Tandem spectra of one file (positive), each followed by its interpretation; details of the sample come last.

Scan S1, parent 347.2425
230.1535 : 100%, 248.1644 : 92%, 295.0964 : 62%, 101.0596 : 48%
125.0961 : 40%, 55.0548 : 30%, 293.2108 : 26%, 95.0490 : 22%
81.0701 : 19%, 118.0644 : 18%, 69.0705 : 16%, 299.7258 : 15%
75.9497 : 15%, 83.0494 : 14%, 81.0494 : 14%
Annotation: Best ion formula, uncertain: C18H35O6+. This scan alone may not settle the call. tR 3.6 min.

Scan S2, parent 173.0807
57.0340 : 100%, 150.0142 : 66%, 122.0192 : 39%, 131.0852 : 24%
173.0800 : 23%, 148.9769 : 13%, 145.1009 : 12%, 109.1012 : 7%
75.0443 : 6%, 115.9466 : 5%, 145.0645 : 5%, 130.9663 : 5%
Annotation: Best ion formula, uncertain: C8H13O4+. tR 3.6 min.

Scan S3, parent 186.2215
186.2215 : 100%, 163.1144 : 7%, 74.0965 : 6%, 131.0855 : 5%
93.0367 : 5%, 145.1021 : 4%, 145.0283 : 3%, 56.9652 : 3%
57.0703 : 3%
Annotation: Best ion formula, uncertain: C12H28N+. tR 3.9 min.

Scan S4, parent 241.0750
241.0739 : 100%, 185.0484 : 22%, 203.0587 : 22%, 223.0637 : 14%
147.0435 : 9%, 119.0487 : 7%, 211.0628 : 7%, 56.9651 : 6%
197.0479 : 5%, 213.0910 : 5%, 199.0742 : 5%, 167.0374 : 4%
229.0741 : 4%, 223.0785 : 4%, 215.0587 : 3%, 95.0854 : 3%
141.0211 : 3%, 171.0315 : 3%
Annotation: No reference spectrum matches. No formula scored well. Losses from the precursor: H2O to 223.0637. By mass alone: 119.0487 C8H7O+, 95.0854 C7H11+. tR 3.7 min.

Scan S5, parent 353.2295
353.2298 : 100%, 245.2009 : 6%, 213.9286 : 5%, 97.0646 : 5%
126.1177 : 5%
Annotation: Best ion formula, uncertain: C18H34NaO5+. This scan alone may not settle the call. tR 3.7 min.

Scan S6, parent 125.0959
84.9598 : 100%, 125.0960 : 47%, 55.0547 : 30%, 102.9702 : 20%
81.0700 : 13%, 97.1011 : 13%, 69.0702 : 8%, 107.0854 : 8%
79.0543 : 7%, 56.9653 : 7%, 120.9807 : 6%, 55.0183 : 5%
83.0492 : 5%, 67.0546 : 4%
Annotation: Likely formula C8H12O ([M+H]+, ion C8H13O+). Some main peaks are unassigned, so the spectrum may be mixed. tR 4.1 min.

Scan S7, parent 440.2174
315.1338 : 100% "C17H19N2O4+", 316.1359 : 17%, 177.0538 : 14% "C10H9O3+", 271.1444 : 11% "C16H19N2O2+"
429.5028 : 10%, 260.0462 : 8%, 151.9407 : 8%, 64.0600 : 7%
51.9815 : 6%
Annotation: Best ion formula, uncertain: C24H30N3O5+. This scan alone may not settle the call. tR 3.7 min.

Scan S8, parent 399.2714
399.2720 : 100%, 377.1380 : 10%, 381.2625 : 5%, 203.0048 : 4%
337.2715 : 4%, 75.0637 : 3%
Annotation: Best ion formula, uncertain: C20H40NaO6+. tR 3.6 min.

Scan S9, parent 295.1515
295.1513 : 100% "precursor", 81.0699 : 23% "C6H9+", 273.1008 : 19%, 277.2156 : 14%
291.1114 : 14%, 237.1090 : 13% "C11H18NaO4+ (loss of C3H6O)", 135.1167 : 11% "C10H15+", 255.0897 : 10%
123.0421 : 10% "C5H8NaO2+", 69.0701 : 9% "C5H9+", 93.0699 : 9% "C7H9+", 109.1009 : 9% "C8H13+"
95.0852 : 9% "C7H11+", 195.0993 : 9% "C9H16NaO3+", 147.1172 : 8% "C11H15+", 121.1010 : 8% "C9H13+"
145.1007 : 8% "C11H13+", 107.0855 : 7% "C8H11+"
Annotation: Likely formula C14H24O5 ([M+Na]+, ion C14H24NaO5+). tR 4.1 min.

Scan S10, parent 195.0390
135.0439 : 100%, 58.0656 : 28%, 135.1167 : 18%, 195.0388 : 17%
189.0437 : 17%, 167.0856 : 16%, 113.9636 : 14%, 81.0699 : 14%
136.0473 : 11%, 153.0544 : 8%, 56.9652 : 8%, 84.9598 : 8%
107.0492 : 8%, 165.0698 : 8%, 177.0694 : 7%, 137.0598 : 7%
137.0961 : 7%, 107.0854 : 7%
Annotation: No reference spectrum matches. No formula scored well. tR 3.6 min.

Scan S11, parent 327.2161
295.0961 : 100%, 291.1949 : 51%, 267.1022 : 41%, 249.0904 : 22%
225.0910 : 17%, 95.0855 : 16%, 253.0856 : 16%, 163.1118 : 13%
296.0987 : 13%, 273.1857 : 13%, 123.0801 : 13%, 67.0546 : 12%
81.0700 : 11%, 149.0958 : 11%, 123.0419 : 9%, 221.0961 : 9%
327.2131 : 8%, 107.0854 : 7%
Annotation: Composition C18H31O5+; not identified further. Some main peaks are unassigned, so the spectrum may be mixed. tR 3.9 min.

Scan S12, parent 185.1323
185.1322 : 100% "precursor", 84.9597 : 45%, 143.0855 : 33% "C11H11+ (loss of C3H6)", 129.0699 : 17% "C10H9+ (loss of C4H8)"
117.0695 : 16% "C9H9+ (loss of C5H8)", 102.9703 : 12%, 157.1019 : 11% "C12H13+ (loss of C2H4)", 162.0073 : 11%
142.0779 : 8% "C11H10+•", 170.1084 : 8% "C13H14+•", 65.0877 : 7%, 71.0858 : 7% "C5H11+"
51.9343 : 5%
Annotation: Best ion formula, uncertain: C14H17+. tR 3.9 min.

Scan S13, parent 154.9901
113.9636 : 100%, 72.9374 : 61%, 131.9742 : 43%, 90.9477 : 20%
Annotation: Likely inorganic or metal-containing ion. tR 4.0 min.

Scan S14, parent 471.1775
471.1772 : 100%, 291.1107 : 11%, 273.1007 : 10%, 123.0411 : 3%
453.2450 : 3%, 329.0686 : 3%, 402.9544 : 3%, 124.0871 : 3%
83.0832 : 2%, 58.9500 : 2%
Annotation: Composition C27H28NaO6+; not identified further. This ion alone may not settle the call. tR 4.1 min.

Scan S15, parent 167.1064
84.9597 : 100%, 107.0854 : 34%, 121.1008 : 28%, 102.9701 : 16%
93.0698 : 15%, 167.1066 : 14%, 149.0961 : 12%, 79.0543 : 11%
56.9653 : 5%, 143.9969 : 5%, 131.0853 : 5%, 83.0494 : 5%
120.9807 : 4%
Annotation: Composition C10H15O2+; not identified further. tR 3.7 min.

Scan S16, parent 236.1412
142.1226 : 100% "C8H16NO+ (loss of C3H7ClO)", 236.1413 : 87% "precursor", 136.0523 : 77% "C5H11ClNO+", 81.0700 : 18% "C6H9+"
95.0854 : 18% "C7H11+", 93.0698 : 14% "C7H9+", 107.0853 : 13% "C8H11+", 119.0858 : 11% "C9H11+"
96.0210 : 10% "C2H7ClNO+", 84.9597 : 10%, 123.1161 : 10% "C9H15+", 121.1009 : 9% "C9H13+"
69.0703 : 8% "C5H9+", 111.0438 : 7%, 67.0546 : 6% "C5H7+", 179.0667 : 6%
173.1325 : 6%, 189.1640 : 6%
Annotation: Likely formula C11H22ClNO2 ([M+H]+, ion C11H23ClNO2+). tR 3.9 min.
Chance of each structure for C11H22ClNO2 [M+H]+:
- 19% CC1(C)CC(O)CC(C)(C)N1OCCCl (in silico)
- 81% other

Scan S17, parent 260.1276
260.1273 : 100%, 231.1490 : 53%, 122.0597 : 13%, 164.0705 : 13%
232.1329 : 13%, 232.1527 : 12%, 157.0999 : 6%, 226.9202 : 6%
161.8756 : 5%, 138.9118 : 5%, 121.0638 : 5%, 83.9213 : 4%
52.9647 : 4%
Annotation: Best ion formula, uncertain: C15H18NO3+. This scan alone may not settle the call. tR 3.9 min.

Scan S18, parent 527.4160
100.0756 : 100% "C5H10NO+", 527.4158 : 81% "precursor", 171.1488 : 37% "C9H19N2O+", 298.2375 : 22% "C17H32NO3+"
192.1784 : 5%, 87.0812 : 5% "C5H11O+", 103.9843 : 5%, 120.8331 : 5%
Annotation: Best ion formula, uncertain: C28H55N4O5+. This ion alone may not settle the call. tR 4.1 min.

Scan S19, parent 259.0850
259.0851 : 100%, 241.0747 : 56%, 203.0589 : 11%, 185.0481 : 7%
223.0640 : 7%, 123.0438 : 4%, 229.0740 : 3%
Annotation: Likely metal adduct ion. tR 3.7 min.

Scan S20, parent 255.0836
255.0845 : 100% "precursor", 195.0623 : 96% "C8H12NaO4+ (loss of C2H4O2)", 173.0807 : 75% "C8H13O4+ (loss of C2H3NaO2)", 181.0468 : 37% "C7H10NaO4+ (loss of C3H6O2)"
57.0338 : 22% "C3H5O+", 159.0657 : 16% "C7H11O4+ (loss of C3H5NaO2)", 105.0703 : 9% "C8H9+", 95.0853 : 7% "C7H11+"
Annotation: Tentatively 1,3-diacetyloxypropan-2-yl propanoate, CCC(=O)OC(COC(C)=O)COC(C)=O or a related isomer (C10H16O6, [M+Na]+). Class: Glycerolipids. tR 3.6 min.
Chance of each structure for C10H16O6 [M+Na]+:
- 23% 1,3-diacetyloxypropan-2-yl propanoate, CCC(=O)OC(COC(C)=O)COC(C)=O
- 16% Glycerol 1-propanoate diacetate, CCC(=O)OCC(COC(C)=O)OC(C)=O
- 61% other

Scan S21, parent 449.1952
133.0647 : 100% "C9H9O+", 171.0801 : 25% "C12H11O+", 145.0645 : 21% "C10H9O+", 107.0490 : 19% "C7H7O+"
265.1205 : 8%, 239.1070 : 6% "C16H15O2+", 275.1068 : 6% "C19H15O2+", 121.0647 : 6% "C8H9O+"
319.1360 : 5%, 337.1430 : 5% "C21H21O4+", 136.0607 : 5%, 413.1747 : 5% "C27H25O4+ (loss of 2 H2O)"
121.0278 : 5% "C7H5O2+", 309.8371 : 4%, 352.7442 : 4%
Annotation: Likely formula C27H28O6 ([M+H]+, ion C27H29O6+). tR 4.1 min.

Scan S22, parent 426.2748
426.2751 : 100% "precursor", 301.1908 : 92% "C18H25N2O2+", 122.0963 : 19% "C8H12N+", 83.0857 : 13% "C6H11+"
126.0913 : 8% "C7H12NO+", 300.1833 : 7%, 272.1520 : 6%, 302.1954 : 5%
55.0547 : 5% "C4H7+"
Annotation: Best ion formula, uncertain: C25H36N3O3+. tR 4.1 min.

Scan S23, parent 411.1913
177.0544 : 100% "C10H9O3+ feruloyl acylium", 147.0438 : 50% "C9H7O2+ coumaroyl acylium", 265.1546 : 28% "C14H21N2O3+", 145.0284 : 23% "C9H5O2+"
235.1442 : 22% "C13H19N2O2+ (piece *NCCCCNC(=O)C=Cc1ccc(O)cc1)", 89.1073 : 8% "C4H13N2+", 218.1175 : 6% "C13H16NO2+ (piece *CCCCNC(=O)C=Cc1ccc(O)cc1)", 178.0581 : 4%
72.0811 : 4% "C4H10N+"
Annotation: Likely COc1cc(C=CC(=O)NCCCCNC(=O)C=Cc2ccc(O)cc2)ccc1O (C23H26N2O5, [M+H]+). Class: Cinnamic acids and derivatives. tR 3.6 min.
Chance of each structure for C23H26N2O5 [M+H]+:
- 73% COc1cc(C=CC(=O)NCCCCNC(=O)C=Cc2ccc(O)cc2)ccc1O
- 4% Coumaroyl feruloylputrescine, COc1cc(C=CC(=O)N(CCCCN)C(=O)C=Cc2ccc(O)cc2)ccc1O
- 23% other

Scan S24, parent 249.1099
249.1097 : 100% "precursor", 121.1007 : 13% "C9H13+", 67.0545 : 9% "C5H7+", 135.1167 : 7% "C10H15+"
70.9124 : 6%, 97.1132 : 6%, 115.0248 : 5%, 111.0442 : 5% "C6H7O2+"
89.9409 : 5%
Annotation: Best ion formula, uncertain: C12H18NaO4+. This scan alone may not settle the call. tR 3.8 min.
Chance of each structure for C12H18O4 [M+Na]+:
- 19% CC(=O)OC1CCC2C(OC(C)=O)CCC12
- 9% (6-acetyloxy-2-bicyclo[2.2.1]heptanyl)methyl acetate, CC(=O)OCC1CC2CC(OC(C)=O)C1C2
- 72% other

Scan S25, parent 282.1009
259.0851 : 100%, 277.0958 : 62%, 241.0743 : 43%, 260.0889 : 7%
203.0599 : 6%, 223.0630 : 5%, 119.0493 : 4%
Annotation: Likely metal adduct ion. tR 3.7 min.

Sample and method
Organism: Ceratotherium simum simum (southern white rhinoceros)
Instrument: Q Exactive
Study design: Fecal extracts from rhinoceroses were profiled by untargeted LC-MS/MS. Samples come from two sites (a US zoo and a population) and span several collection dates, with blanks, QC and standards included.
This injection: setting: zoo; health: healthy; method: C18 reverse phase, positive ESI, Q Exactive; sex: female; material: feces; extract: methanol-water (1:1); latitude and longitude as deposited: 32.88 N, 117.23 W
Study: SD Zoo - Rhino fecal samples 2019
